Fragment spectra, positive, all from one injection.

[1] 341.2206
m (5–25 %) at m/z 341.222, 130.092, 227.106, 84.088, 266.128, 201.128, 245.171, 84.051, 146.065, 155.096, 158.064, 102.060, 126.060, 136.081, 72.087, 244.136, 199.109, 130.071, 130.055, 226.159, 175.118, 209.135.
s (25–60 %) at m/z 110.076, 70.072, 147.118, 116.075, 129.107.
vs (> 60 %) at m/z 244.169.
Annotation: [M+H]+ of C16H28N4O4; probably prolylprolyllysine, NCCCCC(NC(=O)C1CCCN1C(=O)C1CCCN1)C(=O)O or a near isomer. Eluted at 1.0 min.

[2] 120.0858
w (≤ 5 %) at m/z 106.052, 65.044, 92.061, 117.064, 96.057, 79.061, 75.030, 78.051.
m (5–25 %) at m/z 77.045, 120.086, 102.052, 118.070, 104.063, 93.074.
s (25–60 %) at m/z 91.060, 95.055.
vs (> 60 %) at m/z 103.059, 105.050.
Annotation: Best ion formula, uncertain: C5H14NS+. This spectrum alone may not be enough to confirm it. Some main peaks are unassigned, so the spectrum may be mixed. Eluted at 1.0 min.

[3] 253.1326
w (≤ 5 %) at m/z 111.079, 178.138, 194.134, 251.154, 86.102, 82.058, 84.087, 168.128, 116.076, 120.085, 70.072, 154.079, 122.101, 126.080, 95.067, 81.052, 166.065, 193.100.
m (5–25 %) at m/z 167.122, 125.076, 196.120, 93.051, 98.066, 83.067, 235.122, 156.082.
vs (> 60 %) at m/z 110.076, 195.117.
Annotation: Best ion formula, uncertain: C11H17N4O3+. This spectrum alone may not be enough to confirm it. Some main peaks are unassigned, so the spectrum may be mixed. Eluted at 1.0 min.

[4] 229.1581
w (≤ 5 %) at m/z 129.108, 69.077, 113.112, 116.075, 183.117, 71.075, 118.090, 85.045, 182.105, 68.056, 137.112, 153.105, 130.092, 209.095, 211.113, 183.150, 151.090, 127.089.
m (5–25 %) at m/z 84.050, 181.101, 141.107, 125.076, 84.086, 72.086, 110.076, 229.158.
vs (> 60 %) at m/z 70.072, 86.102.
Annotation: Best ion formula, uncertain: C16H21O+. May be an in-source fragment. Some main peaks are unassigned, so the spectrum may be mixed. Eluted at 1.1 min.

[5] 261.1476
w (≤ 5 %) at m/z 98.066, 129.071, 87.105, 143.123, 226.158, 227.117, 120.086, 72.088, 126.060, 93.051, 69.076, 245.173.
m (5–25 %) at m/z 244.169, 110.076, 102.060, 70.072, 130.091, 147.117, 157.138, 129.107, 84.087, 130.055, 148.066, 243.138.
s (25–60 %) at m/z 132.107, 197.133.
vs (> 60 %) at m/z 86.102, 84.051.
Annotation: Best ion formula, uncertain: C11H21N2O5+. This spectrum alone may not be enough to confirm it. Some main peaks are unassigned, so the spectrum may be mixed. Eluted at 1.1 min.

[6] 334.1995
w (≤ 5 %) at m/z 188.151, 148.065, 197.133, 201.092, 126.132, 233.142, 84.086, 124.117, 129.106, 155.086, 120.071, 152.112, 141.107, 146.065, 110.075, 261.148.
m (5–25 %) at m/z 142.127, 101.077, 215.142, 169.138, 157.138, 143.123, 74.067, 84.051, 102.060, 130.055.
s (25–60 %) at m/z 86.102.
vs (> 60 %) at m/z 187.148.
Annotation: Likely formula C14H27N3O6 ([M+H]+, ion C14H28N3O6+). Some main peaks are unassigned, so the spectrum may be mixed. Eluted at 1.1 min.

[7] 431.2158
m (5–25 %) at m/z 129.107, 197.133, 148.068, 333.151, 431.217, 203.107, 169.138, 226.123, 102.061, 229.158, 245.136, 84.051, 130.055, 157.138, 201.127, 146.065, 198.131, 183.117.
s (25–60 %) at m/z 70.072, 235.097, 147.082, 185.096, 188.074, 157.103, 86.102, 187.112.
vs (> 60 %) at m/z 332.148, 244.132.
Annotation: Likely formula C18H30N4O8 ([M+H]+, ion C18H31N4O8+). (p = 0.79). Eluted at 1.2 min.
Candidates for C18H30N4O8 [M+H]+, with the chance of each: CC(C)C(N)C(=O)N1CCCC1C(=O)NC(CO)C(=O)NC(CCC(=O)O)C(=O)O (in silico) (0.10) | something else (0.90)
Peak formulas, by exact mass: m/z 147.082 C10H11O+ | m/z 157.103 C12H13+ | m/z 183.117 C14H15+ | m/z 185.096 C13H13O+ | m/z 187.112 C13H15O+ | m/z 197.133 C15H17+ | m/z 201.127 C14H17O+ | m/z 203.107 C13H15O2+ | m/z 226.123 C15H16NO+ | m/z 229.158 C16H21O+ | m/z 244.132 C15H18NO2+ | m/z 431.217 C18H31N4O8+ precursor

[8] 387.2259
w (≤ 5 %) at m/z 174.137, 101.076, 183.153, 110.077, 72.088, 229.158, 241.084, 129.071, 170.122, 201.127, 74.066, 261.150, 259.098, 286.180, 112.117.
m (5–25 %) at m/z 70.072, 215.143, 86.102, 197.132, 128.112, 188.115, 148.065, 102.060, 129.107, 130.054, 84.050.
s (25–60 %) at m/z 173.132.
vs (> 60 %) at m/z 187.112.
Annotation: Best ion formula, uncertain: C17H31N4O6+. This spectrum alone may not be enough to confirm it. (p = 0.70). Eluted at 1.2 min.
Candidates for C17H30N4O6 [M+H]+, with the chance of each: CCC(C)C(NC(=O)C(N)CO)C(=O)N1CCCC1C(=O)NC(C)C(=O)O (in silico) (0.05) | CC(C)CC(NC(=O)C(N)CO)C(=O)N1CCCC1C(=O)NC(C)C(=O)O (in silico) (0.05) | something else (0.90)
Peak formulas, by exact mass: m/z 173.132 C13H17+ | m/z 187.112 C13H15O+ | m/z 197.132 C15H17+ | m/z 215.143 C15H19O+

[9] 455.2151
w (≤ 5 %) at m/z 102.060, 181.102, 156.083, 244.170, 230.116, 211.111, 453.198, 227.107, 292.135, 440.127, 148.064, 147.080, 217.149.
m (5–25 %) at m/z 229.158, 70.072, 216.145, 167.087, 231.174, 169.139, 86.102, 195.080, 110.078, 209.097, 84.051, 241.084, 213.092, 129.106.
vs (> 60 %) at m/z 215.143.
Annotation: The ion is C20H31N4O8+. This scan alone may not settle the call. (p = 0.97). Eluted at 1.2 min.
Peak formulas, by exact mass: m/z 167.087 C13H11+ | m/z 195.080 C14H11O+ | m/z 209.097 C15H13O+ | m/z 213.092 C14H13O2+ | m/z 215.143 C15H19O+ | m/z 229.158 C16H21O+ | m/z 231.174 C16H23O+

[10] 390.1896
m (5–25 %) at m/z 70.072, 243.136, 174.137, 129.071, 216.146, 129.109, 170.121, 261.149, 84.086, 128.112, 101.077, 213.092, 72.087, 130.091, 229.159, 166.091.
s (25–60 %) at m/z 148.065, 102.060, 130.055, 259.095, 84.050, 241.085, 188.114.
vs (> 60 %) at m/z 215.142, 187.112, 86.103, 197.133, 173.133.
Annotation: Neutral losses: C5H7NO3 to 261.149, C8H13NO5 to 187.112. No confident formula. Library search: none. Eluted at 1.2 min.

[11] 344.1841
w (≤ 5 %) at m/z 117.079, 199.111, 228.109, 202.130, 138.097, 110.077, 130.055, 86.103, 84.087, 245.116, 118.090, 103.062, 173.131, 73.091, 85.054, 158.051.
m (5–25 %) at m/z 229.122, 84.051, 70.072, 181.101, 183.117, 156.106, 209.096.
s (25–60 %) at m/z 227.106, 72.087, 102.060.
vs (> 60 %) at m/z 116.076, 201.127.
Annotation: Best ion formula, uncertain: C15H26N3O6+. Some main peaks are unassigned, so the spectrum may be mixed. Eluted at 1.2 min.

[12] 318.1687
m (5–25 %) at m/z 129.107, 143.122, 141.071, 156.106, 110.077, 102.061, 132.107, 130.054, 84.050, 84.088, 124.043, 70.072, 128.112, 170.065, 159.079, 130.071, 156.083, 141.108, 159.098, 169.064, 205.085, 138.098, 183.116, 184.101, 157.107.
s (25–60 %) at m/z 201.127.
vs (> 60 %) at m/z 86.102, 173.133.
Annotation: No confident formula. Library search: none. Eluted at 1.2 min.

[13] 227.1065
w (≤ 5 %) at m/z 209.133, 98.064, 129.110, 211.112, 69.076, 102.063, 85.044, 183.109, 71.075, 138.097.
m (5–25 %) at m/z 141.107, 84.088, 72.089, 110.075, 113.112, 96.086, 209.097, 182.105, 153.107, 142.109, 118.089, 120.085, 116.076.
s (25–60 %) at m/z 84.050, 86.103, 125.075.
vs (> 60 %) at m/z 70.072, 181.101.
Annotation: Best ion formula, uncertain: C15H15O2+. May be an in-source fragment. Some main peaks are unassigned, so the spectrum may be mixed. Eluted at 1.2 min.

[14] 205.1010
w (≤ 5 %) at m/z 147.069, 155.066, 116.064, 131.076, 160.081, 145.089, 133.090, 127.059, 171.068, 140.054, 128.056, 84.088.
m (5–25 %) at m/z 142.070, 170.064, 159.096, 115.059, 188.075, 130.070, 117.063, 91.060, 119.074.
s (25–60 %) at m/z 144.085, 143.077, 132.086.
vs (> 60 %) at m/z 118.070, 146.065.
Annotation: Neutral losses: NH3 to 188.075, H2O + NH3 to 170.064, CH2O2 to 159.096, C2H5NO2 to 130.070. Formula candidates: C8H17N2O2S+ (score 0.89, explains 86%). If right, neutral C8H16N2O2S, [M+H]+. Assuming C8H17N2O2S+: peaks explained: 188.075 C8H14NO2S+, 170.064 C8H12NOS+, 159.096 C7H15N2S+, 155.066 C7H11N2S+, 146.065 C6H12NOS+, 144.085 C7H14NS+, 142.070 C7H12NS+, 132.086 C6H14NS+, 130.070 C6H12NS+, 118.070 C5H12NS+, 115.059 C6H11S+. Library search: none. Eluted at 1.2 min.

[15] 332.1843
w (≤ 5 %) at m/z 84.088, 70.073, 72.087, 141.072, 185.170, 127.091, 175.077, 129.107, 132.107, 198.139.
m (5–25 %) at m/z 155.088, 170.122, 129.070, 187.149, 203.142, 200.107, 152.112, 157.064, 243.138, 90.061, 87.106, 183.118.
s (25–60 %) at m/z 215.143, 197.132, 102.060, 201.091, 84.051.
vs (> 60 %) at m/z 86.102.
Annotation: Best ion formula, uncertain: C14H26N3O6+. This spectrum alone may not be enough to confirm it. Some main peaks are unassigned, so the spectrum may be mixed. Eluted at 1.3 min.

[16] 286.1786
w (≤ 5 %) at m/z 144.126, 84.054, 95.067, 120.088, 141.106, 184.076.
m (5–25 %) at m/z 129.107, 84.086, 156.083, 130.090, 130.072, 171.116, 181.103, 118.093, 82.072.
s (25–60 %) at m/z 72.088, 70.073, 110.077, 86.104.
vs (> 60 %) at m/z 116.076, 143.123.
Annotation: Likely formula C13H23N3O4 ([M+H]+, ion C13H24N3O4+). Some main peaks are unassigned, so the spectrum may be mixed. Eluted at 1.3 min.

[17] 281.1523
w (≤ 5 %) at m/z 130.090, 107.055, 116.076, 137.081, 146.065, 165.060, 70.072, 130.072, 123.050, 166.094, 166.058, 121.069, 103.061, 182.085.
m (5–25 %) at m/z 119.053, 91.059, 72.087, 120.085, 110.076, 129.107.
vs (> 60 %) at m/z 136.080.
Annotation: Likely formula C14H20N2O4 ([M+H]+, ion C14H21N2O4+). Some main peaks are unassigned, so the spectrum may be mixed. Eluted at 1.3 min.

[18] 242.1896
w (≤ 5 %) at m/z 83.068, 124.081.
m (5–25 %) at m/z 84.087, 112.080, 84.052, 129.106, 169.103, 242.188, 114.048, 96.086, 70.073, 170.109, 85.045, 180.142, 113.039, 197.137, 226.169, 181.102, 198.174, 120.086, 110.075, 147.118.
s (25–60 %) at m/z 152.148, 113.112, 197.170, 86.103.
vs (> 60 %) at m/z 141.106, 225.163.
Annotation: Neutral losses: NH3 to 225.163. No confident formula. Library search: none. Eluted at 1.4 min.

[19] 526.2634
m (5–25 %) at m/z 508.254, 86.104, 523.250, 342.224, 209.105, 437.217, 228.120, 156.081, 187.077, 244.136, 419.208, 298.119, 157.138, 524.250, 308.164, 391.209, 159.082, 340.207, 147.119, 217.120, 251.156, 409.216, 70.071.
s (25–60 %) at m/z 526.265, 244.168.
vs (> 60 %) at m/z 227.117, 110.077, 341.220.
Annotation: Tentatively CC(C)CC(NC(=O)CNC(=O)C(N)CCC(=O)O)C(=O)NC(Cc1cnc[nH]1)C(=O)NC(C)C(=O)O or a related isomer (C22H35N7O8, [M+H]+). Class: Polypeptides. This scan alone may not settle the call. (p = 0.51). Eluted at 1.6 min.
Candidates for C22H35N7O8 [M+H]+, with the chance of each: CC(C)CC(NC(=O)CNC(=O)C(N)CCC(=O)O)C(=O)NC(Cc1cnc[nH]1)C(=O)NC(C)C(=O)O (0.22) | CCC(C)C(NC(=O)CNC(=O)C(N)CCC(=O)O)C(=O)NC(Cc1cnc[nH]1)C(=O)NC(C)C(=O)O (in silico) (0.03) | something else (0.75)
Peak formulas, by exact mass: m/z 147.119 C11H15+ | m/z 156.081 C11H10N+ | m/z 159.082 C11H11O+ | m/z 251.156 C17H19N2+ | m/z 419.208 C19H27N6O5+ | m/z 437.217 C19H29N6O6+ (loss of C3H7NO2) | m/z 508.254 C22H34N7O7+ (loss of H2O) | m/z 526.265 C22H36N7O8+ precursor

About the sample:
Source: Staphylococcus aureus
Instrument: maXis
Preparation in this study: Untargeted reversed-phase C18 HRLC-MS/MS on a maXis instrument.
This injection: medium: RPMI; method: RP-C18 untargeted LC-MS/MS, maXis
Title: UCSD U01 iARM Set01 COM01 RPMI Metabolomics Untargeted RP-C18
